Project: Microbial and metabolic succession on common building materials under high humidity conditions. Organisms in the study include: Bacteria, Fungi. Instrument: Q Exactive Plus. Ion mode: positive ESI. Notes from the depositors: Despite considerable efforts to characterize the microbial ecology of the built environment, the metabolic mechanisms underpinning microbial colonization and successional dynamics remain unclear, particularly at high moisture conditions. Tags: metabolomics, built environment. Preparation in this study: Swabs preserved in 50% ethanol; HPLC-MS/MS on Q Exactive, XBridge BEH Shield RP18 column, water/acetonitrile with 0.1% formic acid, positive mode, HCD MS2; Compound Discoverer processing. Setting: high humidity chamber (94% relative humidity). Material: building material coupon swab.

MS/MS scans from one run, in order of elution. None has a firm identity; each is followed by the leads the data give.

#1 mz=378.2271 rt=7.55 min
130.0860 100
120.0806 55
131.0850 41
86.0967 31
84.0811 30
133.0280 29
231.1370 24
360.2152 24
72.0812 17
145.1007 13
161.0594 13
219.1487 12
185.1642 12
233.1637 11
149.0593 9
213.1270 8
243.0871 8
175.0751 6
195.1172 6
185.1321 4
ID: Ion formula probably C21H32NO5+. Confidence 0.79.

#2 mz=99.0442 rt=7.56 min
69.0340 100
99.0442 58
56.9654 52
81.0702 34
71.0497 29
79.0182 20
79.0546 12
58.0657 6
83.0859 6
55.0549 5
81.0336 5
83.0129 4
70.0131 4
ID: Mass differences fit CO to 71.0497, CH2O to 69.0340. Ion formula probably C5H7O2+. Confidence 0.62.

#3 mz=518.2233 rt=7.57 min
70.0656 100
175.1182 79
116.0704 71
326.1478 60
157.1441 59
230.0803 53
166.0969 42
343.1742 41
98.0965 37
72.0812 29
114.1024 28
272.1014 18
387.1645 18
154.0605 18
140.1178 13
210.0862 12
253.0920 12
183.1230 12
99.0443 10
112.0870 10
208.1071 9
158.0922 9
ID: Low-mass fragments fit 157.1441 C7H17N4+, 116.0704 C5H10NO2+, 70.0656 C4H8N+. Often a marker: 70.0656 (proline immonium); isomers are possible.

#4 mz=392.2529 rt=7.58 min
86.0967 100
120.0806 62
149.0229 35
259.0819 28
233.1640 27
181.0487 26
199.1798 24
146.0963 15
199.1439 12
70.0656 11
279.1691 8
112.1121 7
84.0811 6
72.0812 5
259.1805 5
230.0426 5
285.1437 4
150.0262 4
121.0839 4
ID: Ion C21H34N3O4+, likely [M+H]+ of C21H33N3O4; structure open. Confidence 0.94.
Candidates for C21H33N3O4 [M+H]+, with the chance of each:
  Leu-Leu-Phe, CC(C)CC(N)C(=O)NC(CC(C)C)C(=O)NC(Cc1ccccc1)C(=O)O (0.11)
  Leu-Phe-Leu, CC(C)CC(N)C(=O)NC(Cc1ccccc1)C(=O)NC(CC(C)C)C(=O)O (0.03)
  other (0.86)

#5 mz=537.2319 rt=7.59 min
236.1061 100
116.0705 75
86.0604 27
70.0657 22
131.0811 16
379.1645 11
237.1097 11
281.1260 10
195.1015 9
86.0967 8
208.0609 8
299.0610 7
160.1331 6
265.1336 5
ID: Low-mass fragments fit 116.0705 C5H10NO2+, 86.0604 C4H8NO+, 70.0657 C4H8N+. Often a marker: 70.0657 (proline immonium); isomers are possible.

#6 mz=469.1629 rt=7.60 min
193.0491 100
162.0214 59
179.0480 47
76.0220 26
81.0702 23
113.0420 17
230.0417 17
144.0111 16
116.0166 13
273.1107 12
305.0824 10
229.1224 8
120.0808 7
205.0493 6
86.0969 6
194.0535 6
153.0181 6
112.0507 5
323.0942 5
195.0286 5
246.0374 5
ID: Low-mass fragments fit 120.0808 C8H10N+, 86.0969 C5H12N+, 81.0702 C6H9+. Formula candidates: C21H29N2O8S+ (93% of fragment height).

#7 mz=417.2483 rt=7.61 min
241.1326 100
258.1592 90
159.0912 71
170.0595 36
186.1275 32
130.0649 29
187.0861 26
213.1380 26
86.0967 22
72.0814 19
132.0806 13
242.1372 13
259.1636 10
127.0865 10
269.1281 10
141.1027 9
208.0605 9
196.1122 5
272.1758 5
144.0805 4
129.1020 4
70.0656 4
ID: Tentatively CCC(C)C(NC(=O)C(NC(=O)C(N)Cc1c[nH]c2ccccc12)C(C)C)C(=O)O or a related isomer (C22H32N4O4, [M+H]+). Confidence 0.52.
Candidates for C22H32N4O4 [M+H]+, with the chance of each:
  CCC(C)C(NC(=O)C(NC(=O)C(N)Cc1c[nH]c2ccccc12)C(C)C)C(=O)O (0.37)
  CC(C)CC(NC(=O)C(NC(=O)C(N)Cc1c[nH]c2ccccc12)C(C)C)C(=O)O (0.17)
  other (0.46)

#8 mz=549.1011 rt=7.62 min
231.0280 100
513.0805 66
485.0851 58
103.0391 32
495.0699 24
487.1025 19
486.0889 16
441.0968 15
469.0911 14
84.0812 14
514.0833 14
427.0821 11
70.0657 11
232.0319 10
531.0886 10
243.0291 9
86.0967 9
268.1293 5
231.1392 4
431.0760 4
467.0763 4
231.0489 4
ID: Mass differences fit 2 H2O to 513.0805, 3 H2O to 495.0699, CH2O2 + H2O to 485.0851. Low-mass fragments fit 103.0391 C4H7O3+, 84.0812 C5H10N+, 70.0657 C4H8N+.

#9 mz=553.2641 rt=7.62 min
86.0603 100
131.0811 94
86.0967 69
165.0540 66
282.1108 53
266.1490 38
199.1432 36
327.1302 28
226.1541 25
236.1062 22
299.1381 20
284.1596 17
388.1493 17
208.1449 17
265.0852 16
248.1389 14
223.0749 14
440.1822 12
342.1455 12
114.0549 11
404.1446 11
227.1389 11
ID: Ion C29H37N4O7+, likely [M+H]+ of C29H36N4O7; structure open. Confidence 0.78.

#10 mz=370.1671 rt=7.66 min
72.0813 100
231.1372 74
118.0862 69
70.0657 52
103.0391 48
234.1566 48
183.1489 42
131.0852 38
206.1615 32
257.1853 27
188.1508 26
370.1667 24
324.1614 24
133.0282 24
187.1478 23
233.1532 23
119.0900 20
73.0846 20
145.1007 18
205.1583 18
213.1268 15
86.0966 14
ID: The ion is C18H28NO5S+. A better scan would help confirm this. Confidence 0.90.

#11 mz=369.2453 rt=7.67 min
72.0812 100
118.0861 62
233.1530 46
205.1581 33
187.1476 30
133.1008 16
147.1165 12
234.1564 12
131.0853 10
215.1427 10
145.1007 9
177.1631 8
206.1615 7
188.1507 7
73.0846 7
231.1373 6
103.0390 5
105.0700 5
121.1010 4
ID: Low-mass fragments fit 133.1008 C10H13+, 118.0861 C5H12NO2+, 72.0812 C4H10N+.

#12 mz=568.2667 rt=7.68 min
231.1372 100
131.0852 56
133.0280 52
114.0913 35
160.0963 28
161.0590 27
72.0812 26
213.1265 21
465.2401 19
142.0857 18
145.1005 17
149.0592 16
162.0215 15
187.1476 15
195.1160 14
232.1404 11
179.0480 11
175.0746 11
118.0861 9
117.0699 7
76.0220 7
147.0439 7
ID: Low-mass fragments fit 131.0852 C10H11+, 114.0913 C6H12NO+, 72.0812 C4H10N+.

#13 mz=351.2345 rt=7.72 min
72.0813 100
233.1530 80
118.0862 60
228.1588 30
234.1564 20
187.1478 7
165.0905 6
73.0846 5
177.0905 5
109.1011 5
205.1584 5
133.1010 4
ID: Low-mass fragments fit 118.0862 C5H12NO2+, 72.0813 C4H10N+.

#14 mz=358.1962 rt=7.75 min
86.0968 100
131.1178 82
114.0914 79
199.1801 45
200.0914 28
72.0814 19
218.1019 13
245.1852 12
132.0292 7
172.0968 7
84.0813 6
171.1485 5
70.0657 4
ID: Ion formula probably C16H28N3O6+. Confidence 0.61.
Candidates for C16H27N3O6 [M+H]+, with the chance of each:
  CCC(C)C(NC(=O)C1OC1C(=O)O)C(=O)NCCCCNC(C)=O (0.08)
  CC(=O)NCCCCNC(=O)C(CC(C)C)NC(=O)C1OC1C(=O)O (in silico) (0.03)
  other (0.89)

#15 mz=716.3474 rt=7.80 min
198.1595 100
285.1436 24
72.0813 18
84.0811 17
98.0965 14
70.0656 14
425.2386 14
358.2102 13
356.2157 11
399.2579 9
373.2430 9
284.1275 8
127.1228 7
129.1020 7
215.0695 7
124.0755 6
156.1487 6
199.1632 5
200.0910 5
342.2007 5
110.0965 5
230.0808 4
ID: Low-mass fragments fit 98.0965 C6H12N+, 84.0811 C5H10N+, 72.0813 C4H10N+. Often a marker: 84.0811 (lysine or pipecolate immonium); isomers are possible.

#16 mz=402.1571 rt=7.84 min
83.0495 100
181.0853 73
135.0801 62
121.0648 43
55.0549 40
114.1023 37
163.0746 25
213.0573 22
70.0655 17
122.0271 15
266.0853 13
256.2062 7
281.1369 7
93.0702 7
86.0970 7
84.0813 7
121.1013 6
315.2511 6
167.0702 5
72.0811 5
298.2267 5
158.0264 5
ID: Ion C18H28NO7S+, likely [M+H]+ of C18H27NO7S; structure open. Likely class: Carboxylic acids and derivatives. Confidence 0.89.

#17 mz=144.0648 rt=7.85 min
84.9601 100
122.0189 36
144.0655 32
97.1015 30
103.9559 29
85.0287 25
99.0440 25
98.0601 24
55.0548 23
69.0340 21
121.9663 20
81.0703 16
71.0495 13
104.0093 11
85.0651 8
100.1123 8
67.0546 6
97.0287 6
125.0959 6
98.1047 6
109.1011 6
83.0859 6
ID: Mass differences fit CH3NO to 99.0440, CH2O2 to 98.0601, C2H5NO2 to 69.0340. Ion formula probably C6H10NO3+. Another ion of the same compound would help confirm this.

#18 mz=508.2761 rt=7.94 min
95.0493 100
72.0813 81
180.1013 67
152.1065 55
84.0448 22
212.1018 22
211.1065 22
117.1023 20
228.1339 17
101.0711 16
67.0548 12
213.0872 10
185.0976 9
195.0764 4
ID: Low-mass fragments fit 95.0493 C6H7O+, 84.0448 C4H6NO+, 72.0813 C4H10N+. Often a marker: 84.0448 (glutamate or glutamine fragment); isomers are possible.

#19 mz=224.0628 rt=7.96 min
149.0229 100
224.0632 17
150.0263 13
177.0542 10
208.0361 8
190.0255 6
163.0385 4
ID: Ion C11H11O5+, likely [M+H]+ of C11H10O5; structure open. What was isolated is the M+1 isotope of that ion. Confidence 0.88.

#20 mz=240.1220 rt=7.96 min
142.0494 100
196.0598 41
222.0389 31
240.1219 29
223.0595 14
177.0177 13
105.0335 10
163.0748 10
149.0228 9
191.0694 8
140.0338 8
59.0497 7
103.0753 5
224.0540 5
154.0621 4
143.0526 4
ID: Ion C12H18NO4+, likely [M+H]+ of C12H17NO4; structure open. Confidence 0.73.
Candidates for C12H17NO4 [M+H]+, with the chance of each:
  Dihydroisoflavipucine, Cc1cc2c(c(=O)[nH]1)OC(C(O)CC(C)C)O2 (0.20)
  other (0.80)

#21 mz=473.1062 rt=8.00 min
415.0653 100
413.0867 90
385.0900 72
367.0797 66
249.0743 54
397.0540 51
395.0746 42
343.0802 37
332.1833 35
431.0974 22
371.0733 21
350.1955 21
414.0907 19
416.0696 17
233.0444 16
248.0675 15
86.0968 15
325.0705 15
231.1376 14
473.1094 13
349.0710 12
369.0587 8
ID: Mass differences fit C2H2O to 431.0974, C2H4O2 to 413.0867. Low-mass fragments fit 86.0968 C5H12N+. Often a marker: 86.0968 (leucine or isoleucine immonium); isomers are possible. Formula candidates: C20H21F3N2O6P+ (87% of fragment height).

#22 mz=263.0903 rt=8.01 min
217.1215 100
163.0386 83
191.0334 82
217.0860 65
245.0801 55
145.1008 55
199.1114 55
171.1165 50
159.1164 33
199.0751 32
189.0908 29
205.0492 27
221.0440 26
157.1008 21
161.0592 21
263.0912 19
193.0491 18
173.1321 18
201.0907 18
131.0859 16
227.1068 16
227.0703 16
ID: Mass differences fit H2O to 245.0801, CH2O2 to 217.0860, CH2O2 + H2O to 199.0751, C2H2O3 to 189.0908. Ion C14H15O5+, likely [M+H]+ of C14H14O5; structure open. Confidence 0.72.
